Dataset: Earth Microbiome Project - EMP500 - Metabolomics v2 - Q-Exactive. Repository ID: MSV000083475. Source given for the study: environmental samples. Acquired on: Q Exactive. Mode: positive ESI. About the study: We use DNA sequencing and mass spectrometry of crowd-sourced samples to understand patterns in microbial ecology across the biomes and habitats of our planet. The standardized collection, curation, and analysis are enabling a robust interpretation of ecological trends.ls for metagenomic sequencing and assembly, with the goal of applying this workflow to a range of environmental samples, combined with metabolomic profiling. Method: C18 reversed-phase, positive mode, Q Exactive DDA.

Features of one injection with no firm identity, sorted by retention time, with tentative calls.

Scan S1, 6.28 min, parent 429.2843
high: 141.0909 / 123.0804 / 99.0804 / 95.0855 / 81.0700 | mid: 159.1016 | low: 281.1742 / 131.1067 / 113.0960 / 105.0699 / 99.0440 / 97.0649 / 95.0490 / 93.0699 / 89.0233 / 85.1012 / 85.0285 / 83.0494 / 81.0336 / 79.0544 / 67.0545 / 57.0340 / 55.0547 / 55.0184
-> Best ion formula, uncertain: C23H41O7+. Confidence 0.61.
Fragment ions: 67.0545 C5H7+ | 79.0544 C6H7+ | 81.0700 C6H9+ | 95.0855 C7H11+ | 99.0804 C6H11O+ | 113.0960 C7H13O+ | 123.0804 C8H11O+ | 131.1067 C7H15O2+ | 141.0909 C8H13O2+ | 159.1016 C8H15O3+

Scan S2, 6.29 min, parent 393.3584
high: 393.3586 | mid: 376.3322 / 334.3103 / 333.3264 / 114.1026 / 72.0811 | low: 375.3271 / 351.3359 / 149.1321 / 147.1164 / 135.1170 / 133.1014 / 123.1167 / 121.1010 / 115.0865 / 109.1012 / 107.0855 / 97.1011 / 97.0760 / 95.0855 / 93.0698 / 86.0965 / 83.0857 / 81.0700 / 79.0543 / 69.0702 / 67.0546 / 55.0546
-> Likely formula C23H44N4O ([M+H]+, ion C23H45N4O+). Confidence 0.89.
Fragment ions: 55.0546 C4H7+ | 67.0546 C5H7+ | 69.0702 C5H9+ | 72.0811 C4H10N+ | 81.0700 C6H9+ | 83.0857 C6H11+ | 86.0965 C5H12N+ | 93.0698 C7H9+ | 95.0855 C7H11+ | 97.0760 C5H9N2+ | 97.1011 C7H13+ | 107.0855 C8H11+ | 109.1012 C8H13+ | 114.1026 C5H12N3+ | 115.0865 C5H11N2O+ | 123.1167 C9H15+ | 147.1164 C11H15+ | 149.1321 C11H17+ | 333.3264 C22H41N2+ loss of CH4N2O | 334.3103 C22H40NO+ loss of CH5N3 | 351.3359 C22H43N2O+ loss of CH2N2 | 376.3322 C23H42N3O+ loss of NH3 | 393.3586 C23H45N4O+ (precursor)

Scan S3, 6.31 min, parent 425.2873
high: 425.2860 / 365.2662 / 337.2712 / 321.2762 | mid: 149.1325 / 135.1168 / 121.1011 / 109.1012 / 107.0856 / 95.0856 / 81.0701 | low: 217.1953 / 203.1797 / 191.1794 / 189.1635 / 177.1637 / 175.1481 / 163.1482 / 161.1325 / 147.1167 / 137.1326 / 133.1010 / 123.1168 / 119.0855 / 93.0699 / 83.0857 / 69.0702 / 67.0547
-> Best ion formula, uncertain: C22H42NaO6+. Confidence 0.54.
Fragment ions: 67.0547 C5H7+ | 69.0702 C5H9+ | 81.0701 C6H9+ | 83.0857 C6H11+ | 93.0699 C7H9+ | 95.0856 C7H11+ | 107.0856 C8H11+ | 109.1012 C8H13+ | 119.0855 C9H11+ | 123.1168 C9H15+ | 133.1010 C10H13+ | 137.1326 C10H17+ | 147.1167 C11H15+ | 149.1325 C11H17+ | 161.1325 C12H17+ | 163.1482 C12H19+ | 175.1481 C13H19+ | 177.1637 C13H21+ | 189.1635 C14H21+ | 191.1794 C14H23+ | 203.1797 C15H23+ | 217.1953 C16H25+ | 321.2762 C19H38NaO2+ | 337.2712 C19H38NaO3+ loss of C3H4O3 | 365.2662 C20H38NaO4+ loss of C2H4O2 | 425.2860 C22H42NaO6+ (precursor)

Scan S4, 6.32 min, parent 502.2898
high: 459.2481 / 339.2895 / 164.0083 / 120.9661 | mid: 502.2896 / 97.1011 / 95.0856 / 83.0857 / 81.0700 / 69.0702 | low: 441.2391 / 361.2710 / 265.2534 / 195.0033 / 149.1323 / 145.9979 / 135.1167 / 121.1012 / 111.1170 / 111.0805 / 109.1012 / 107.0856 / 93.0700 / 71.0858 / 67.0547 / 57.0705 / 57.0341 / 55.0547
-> Composition C23H46NNaO7P+; not identified further. Confidence 1.00.
Fragment ions: 55.0547 C4H7+ | 57.0341 C3H5O+ | 57.0705 C4H9+ | 67.0547 C5H7+ | 69.0702 C5H9+ | 71.0858 C5H11+ | 81.0700 C6H9+ | 83.0857 C6H11+ | 93.0700 C7H9+ | 95.0856 C7H11+ | 97.1011 C7H13+ | 107.0856 C8H11+ | 109.1012 C8H13+ | 145.9979 C2H6NNaO3P+ | 164.0083 C2H8NNaO4P+ | 195.0033 C3H9NaO6P+ | 339.2895 C21H39O3+ | 361.2710 C21H38NaO3+ | 459.2481 C21H41NaO7P+ loss of C2H5N | 502.2896 C23H46NNaO7P+ (precursor)

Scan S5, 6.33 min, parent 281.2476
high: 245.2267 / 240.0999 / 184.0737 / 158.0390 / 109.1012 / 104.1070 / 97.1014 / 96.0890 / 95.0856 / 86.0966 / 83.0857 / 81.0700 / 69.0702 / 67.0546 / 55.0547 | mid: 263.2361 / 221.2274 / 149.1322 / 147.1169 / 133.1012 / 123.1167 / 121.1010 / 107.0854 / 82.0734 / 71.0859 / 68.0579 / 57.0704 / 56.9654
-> Losses from the precursor: H2O to 263.2361, 2 H2O to 245.2267, C2H4O2 to 221.2274. By mass alone: 149.1322 C11H17+, 123.1167 C9H15+, 109.1012 C8H13+, 107.0854 C8H11+, 97.1014 C7H13+, 95.0856 C7H11+, 83.0857 C6H11+, 81.0700 C6H9+, 71.0859 C5H11+, 69.0702 C5H9+, 67.0546 C5H7+, 57.0704 C4H9+, 55.0547 C4H7+.

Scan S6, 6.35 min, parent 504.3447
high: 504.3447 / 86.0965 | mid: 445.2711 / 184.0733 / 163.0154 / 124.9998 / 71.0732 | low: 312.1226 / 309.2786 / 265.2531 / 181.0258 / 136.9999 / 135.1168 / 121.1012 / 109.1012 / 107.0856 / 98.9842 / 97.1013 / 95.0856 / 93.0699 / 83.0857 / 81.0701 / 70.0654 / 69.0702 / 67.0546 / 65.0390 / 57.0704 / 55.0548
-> Best ion formula, uncertain: C26H51NO6P+. Likely class: Glycerophospholipids. Confidence 0.84.
Fragment ions: 69.0702 C5H9+ | 81.0701 C6H9+ | 83.0857 C6H11+ | 86.0965 C5H12N+ | 95.0856 C7H11+ | 124.9998 C2H6O4P+ | 163.0154 C5H8O4P+ | 181.0258 C5H10O5P+ | 184.0733 C5H15NO4P+ | 445.2711 C23H42O6P+ loss of C3H9N | 504.3447 C26H51NO6P+ (precursor)

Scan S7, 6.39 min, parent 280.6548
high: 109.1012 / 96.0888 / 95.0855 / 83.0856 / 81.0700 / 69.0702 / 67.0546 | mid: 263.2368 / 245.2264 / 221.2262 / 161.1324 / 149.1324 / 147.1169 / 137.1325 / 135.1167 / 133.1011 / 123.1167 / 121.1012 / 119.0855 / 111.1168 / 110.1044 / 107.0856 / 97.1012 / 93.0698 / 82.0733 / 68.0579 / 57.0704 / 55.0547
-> By mass alone: 69.0702 C5H9+, 67.0546 C5H7+, 57.0704 C4H9+, 55.0547 C4H7+.

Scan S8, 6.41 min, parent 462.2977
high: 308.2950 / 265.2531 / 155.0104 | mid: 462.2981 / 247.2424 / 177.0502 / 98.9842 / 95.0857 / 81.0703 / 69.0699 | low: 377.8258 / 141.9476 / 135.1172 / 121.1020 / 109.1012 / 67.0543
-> Best ion formula, uncertain: C23H45NO6P+. Another ion of the same compound would help confirm this. Confidence 0.80.
Fragment ions: 67.0543 C5H7+ | 69.0699 C5H9+ | 81.0703 C6H9+ | 95.0857 C7H11+ | 98.9842 H4O4P+ | 109.1012 C8H13+ | 155.0104 C3H8O5P+ | 247.2424 C18H31+ | 265.2531 C18H33O+ | 308.2950 C20H38NO+ | 462.2981 C23H45NO6P+ (precursor)

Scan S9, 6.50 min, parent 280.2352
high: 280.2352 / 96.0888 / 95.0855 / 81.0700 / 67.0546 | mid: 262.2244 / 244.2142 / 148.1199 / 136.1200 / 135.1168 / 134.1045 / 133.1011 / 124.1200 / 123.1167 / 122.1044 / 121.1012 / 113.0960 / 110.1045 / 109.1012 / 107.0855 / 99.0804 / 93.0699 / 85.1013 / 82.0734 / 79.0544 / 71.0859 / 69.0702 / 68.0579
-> Composition C18H31O2+; not identified further. Likely class: Fatty Acyls. The selected precursor is its M+1 isotope peak. Confidence 0.98.

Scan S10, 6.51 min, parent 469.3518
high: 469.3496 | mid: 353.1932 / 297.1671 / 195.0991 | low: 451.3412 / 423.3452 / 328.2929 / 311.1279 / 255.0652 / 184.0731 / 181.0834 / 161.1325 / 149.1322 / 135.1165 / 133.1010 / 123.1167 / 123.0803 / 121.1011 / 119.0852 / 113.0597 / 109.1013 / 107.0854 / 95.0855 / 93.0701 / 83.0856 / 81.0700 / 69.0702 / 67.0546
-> Best ion formula, uncertain: C27H49O6+. This scan alone may not settle the call.

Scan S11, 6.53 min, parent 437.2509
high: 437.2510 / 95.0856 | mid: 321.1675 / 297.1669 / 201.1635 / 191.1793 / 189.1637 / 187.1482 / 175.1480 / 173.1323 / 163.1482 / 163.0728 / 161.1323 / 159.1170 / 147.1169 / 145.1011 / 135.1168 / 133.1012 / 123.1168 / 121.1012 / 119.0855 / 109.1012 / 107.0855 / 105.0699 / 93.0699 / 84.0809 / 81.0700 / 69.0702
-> By mass alone: 173.1323 C13H17+, 163.1482 C12H19+, 161.1323 C12H17+, 159.1170 C12H15+, 147.1169 C11H15+, 145.1011 C11H13+, 133.1012 C10H13+, 123.1168 C9H15+, 119.0855 C9H11+, 109.1012 C8H13+, 107.0855 C8H11+, 105.0699 C8H9+, 95.0856 C7H11+, 93.0699 C7H9+, 84.0809 C5H10N+, 81.0700 C6H9+, 69.0702 C5H9+.

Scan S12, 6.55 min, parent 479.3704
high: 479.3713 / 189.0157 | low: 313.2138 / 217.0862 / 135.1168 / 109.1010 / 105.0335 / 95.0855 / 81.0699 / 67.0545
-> Tentative formulas, best first: C27H52NaO5+ 0.18.

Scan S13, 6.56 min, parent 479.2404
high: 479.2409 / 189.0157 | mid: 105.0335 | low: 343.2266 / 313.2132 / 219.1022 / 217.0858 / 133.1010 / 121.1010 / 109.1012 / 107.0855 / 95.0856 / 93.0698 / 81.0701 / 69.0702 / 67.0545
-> Likely formula C27H36O6 ([M+Na]+, ion C27H36NaO6+). Confidence 0.73.
Fragment ions: 105.0335 C7H5O+ | 189.0157 C8H6NaO4+ | 217.0858 C13H13O3+ | 313.2132 C19H30NaO2+ | 479.2409 C27H36NaO6+ (precursor)

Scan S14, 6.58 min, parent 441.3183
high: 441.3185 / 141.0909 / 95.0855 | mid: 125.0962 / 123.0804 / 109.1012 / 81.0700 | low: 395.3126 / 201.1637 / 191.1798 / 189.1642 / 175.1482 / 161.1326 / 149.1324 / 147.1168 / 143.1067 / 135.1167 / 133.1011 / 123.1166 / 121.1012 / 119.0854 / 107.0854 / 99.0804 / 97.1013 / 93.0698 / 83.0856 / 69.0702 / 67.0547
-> By mass alone: 161.1326 C12H17+, 149.1324 C11H17+, 147.1168 C11H15+, 143.1067 C8H15O2+, 141.0909 C8H13O2+, 133.1011 C10H13+, 125.0962 C8H13O+, 123.1166 C9H15+, 123.0804 C8H11O+, 119.0854 C9H11+, 109.1012 C8H13+, 107.0854 C8H11+, 99.0804 C6H11O+, 97.1013 C7H13+, 95.0855 C7H11+, 93.0698 C7H9+, 83.0856 C6H11+, 81.0700 C6H9+, 69.0702 C5H9+, 67.0547 C5H7+. Tentative formulas, best first: C23H46NaO6+ 0.15.

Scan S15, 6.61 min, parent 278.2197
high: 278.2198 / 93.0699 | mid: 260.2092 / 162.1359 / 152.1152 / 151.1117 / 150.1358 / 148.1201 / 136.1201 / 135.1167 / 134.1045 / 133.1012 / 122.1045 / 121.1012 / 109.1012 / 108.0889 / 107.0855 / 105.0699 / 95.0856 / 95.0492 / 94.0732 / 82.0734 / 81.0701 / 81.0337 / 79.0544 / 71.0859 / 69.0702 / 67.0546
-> Composition C18H29O2+; not identified further. The selected precursor is its M+1 isotope peak. Confidence 0.98.

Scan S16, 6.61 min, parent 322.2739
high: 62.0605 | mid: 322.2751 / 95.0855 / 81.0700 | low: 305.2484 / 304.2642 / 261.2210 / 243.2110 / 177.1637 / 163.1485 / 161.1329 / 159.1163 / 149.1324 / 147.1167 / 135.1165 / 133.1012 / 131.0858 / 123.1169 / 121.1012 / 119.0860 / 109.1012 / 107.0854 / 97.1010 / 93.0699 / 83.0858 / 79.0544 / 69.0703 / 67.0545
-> A weak lead: NAE 18:3, C20H35NO2, [M+H]+. Confidence 0.98.
Fragment ions: 62.0605 C2H8NO+ | 67.0545 C5H7+ | 81.0700 C6H9+ | 93.0699 C7H9+ | 95.0855 C7H11+ | 107.0854 C8H11+ | 109.1012 C8H13+ | 243.2110 C18H27+ loss of C2H9NO2 | 261.2210 C18H29O+ loss of C2H7NO | 322.2751 C20H36NO2+ (precursor)

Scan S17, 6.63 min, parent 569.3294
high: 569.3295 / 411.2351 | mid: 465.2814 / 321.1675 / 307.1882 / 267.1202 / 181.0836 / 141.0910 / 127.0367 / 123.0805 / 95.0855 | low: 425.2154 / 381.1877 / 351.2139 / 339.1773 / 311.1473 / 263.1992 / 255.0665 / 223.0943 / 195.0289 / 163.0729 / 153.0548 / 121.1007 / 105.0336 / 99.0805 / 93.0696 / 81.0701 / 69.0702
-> Best ion formula, uncertain: C28H50NaO10+. The call may need more than this one scan. Confidence 0.73.
Fragment ions: 69.0702 C5H9+ | 81.0701 C6H9+ | 93.0696 C7H9+ | 95.0855 C7H11+ | 99.0805 C6H11O+ | 105.0336 C7H5O+ | 123.0805 C8H11O+ | 127.0367 C4H8NaO3+ | 141.0910 C8H13O2+ | 153.0548 C8H9O3+ | 163.0729 C8H12NaO2+ | 181.0836 C8H14NaO3+ | 195.0289 C9H7O5+ | 223.0943 C10H16NaO4+ | 267.1202 C12H20NaO5+ | 307.1882 C16H28NaO4+ | 311.1473 C14H24NaO6+ | 321.1675 C16H26NaO5+ | 339.1773 C16H28NaO6+ | 351.2139 C18H32NaO5+ | 381.1877 C18H30NaO7+ | 411.2351 C20H36NaO7+ | 425.2154 C20H34NaO8+ | 465.2814 C24H42NaO7+ | 569.3295 C28H50NaO10+ (precursor)

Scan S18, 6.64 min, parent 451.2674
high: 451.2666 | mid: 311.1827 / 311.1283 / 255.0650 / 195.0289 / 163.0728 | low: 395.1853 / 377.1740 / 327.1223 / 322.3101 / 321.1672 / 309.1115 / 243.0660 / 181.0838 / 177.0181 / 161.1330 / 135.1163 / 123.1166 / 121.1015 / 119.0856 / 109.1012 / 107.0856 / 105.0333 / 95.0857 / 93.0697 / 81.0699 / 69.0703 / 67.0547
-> By mass alone: 109.1012 C8H13+, 107.0856 C8H11+, 95.0857 C7H11+, 93.0697 C7H9+, 81.0699 C6H9+, 69.0703 C5H9+, 67.0547 C5H7+.

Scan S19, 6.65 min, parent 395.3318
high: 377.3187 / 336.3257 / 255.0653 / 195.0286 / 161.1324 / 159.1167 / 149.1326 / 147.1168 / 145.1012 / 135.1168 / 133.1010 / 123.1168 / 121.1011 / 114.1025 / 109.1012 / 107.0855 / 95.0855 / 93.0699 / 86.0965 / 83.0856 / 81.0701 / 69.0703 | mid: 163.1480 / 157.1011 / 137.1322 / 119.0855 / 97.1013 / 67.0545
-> By mass alone: 163.1480 C12H19+, 161.1324 C12H17+, 159.1167 C12H15+, 157.1011 C12H13+, 149.1326 C11H17+, 147.1168 C11H15+, 145.1012 C11H13+, 137.1322 C10H17+, 133.1010 C10H13+, 123.1168 C9H15+, 119.0855 C9H11+, 114.1025 C5H12N3+, 109.1012 C8H13+, 107.0855 C8H11+, 97.1013 C7H13+, 95.0855 C7H11+, 93.0699 C7H9+, 86.0965 C5H12N+, 83.0856 C6H11+, 81.0701 C6H9+, 69.0703 C5H9+, 67.0545 C5H7+.
